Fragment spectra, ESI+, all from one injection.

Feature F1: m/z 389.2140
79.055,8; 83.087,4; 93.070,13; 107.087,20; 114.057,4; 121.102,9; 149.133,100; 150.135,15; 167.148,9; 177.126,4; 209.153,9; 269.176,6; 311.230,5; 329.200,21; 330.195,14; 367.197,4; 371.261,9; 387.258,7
Fragments with one fitting formula: 149.133 C11H17+, 121.102 C9H13+, 93.070 C7H9+. No confident formula. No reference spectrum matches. Retention time: 5.2 min.

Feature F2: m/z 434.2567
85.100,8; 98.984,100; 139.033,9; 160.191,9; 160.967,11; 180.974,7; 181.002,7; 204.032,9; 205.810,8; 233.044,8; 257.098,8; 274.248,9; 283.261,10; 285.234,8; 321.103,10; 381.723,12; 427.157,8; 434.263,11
Fragments with one fitting formula: 85.100 C6H13+. No confident formula. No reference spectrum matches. Retention time: 8.0 min.

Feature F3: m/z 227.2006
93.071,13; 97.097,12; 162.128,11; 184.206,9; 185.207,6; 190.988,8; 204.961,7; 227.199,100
Likely formula C14H26O2 ([M+H]+, ion C14H27O2+). Retention time: 8.1 min.

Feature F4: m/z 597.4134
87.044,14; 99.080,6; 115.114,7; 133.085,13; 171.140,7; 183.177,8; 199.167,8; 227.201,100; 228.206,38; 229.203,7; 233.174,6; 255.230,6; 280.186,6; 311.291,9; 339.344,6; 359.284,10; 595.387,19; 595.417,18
Fragments with one fitting formula: 87.044 C4H7O2+. No confident formula. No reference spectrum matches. Retention time: 8.5 min.

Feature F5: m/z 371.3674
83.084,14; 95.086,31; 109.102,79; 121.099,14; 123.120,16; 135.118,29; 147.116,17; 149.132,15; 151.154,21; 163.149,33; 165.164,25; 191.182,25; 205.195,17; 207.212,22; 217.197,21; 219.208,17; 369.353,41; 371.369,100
Fragments with one fitting formula: 165.164 C12H21+, 149.132 C11H17+, 109.102 C8H13+, 95.086 C7H11+, 83.084 C6H11+. No confident formula. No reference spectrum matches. Retention time: 9.6 min.

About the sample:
Source: Homo sapiens
MS platform: maXis impact HD
Run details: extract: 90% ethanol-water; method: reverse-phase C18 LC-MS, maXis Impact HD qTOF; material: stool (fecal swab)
Dataset: American Gut Phase 1 - Metabolomics
